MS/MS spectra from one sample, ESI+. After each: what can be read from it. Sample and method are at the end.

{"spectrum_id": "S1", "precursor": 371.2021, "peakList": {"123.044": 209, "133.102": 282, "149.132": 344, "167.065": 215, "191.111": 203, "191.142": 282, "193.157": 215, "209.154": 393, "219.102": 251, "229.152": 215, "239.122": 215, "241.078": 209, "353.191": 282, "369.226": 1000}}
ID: Tentative composition C19H31O7+. This scan alone may not settle the call. Much of the strong signal is not assigned to this ion. Retention time: 2.9 min.

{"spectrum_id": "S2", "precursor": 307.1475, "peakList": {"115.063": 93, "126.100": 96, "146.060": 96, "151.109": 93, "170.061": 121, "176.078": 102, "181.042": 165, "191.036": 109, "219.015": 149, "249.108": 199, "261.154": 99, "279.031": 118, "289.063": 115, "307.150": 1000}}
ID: Tentative composition C15H24NaO5+. Another ion of the same compound would help confirm this. Retention time: 2.9 min.

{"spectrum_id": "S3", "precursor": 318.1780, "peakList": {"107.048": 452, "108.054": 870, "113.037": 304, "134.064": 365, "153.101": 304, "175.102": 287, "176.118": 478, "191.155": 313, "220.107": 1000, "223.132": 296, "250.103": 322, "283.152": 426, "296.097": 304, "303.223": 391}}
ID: Unknown. Retention time: 3.2 min.

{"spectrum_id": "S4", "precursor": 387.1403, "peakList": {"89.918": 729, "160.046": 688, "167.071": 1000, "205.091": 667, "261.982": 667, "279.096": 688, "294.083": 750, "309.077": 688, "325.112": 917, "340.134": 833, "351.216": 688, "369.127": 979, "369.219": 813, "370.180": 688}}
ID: Tentative composition C21H23O7+. This scan alone may not settle the call. Much of the strong signal is not assigned to this ion. Retention time: 3.9 min.

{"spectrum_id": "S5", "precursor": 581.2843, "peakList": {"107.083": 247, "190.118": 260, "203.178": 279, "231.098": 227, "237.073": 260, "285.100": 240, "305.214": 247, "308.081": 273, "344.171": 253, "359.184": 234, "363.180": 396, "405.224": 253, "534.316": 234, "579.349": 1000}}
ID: No annotation. Retention time: 5.2 min.

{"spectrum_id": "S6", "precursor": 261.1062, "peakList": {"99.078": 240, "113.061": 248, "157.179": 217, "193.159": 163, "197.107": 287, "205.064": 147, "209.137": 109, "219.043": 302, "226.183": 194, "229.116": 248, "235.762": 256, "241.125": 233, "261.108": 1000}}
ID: Tentative composition C13H18NaO4+. This scan alone may not settle the call. Much of the strong signal is not assigned to this ion. Retention time: 5.7 min.

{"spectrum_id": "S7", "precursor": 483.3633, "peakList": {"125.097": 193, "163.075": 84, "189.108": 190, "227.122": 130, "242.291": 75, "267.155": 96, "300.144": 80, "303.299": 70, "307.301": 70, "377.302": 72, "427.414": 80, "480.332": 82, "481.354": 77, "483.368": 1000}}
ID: Mass differences fit C6H12O6 to 303.299. Retention time: 7.8 min.

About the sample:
Instrument: maXis
Method: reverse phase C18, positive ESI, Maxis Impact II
Run type: blank
Dataset: Lululemon clothes study
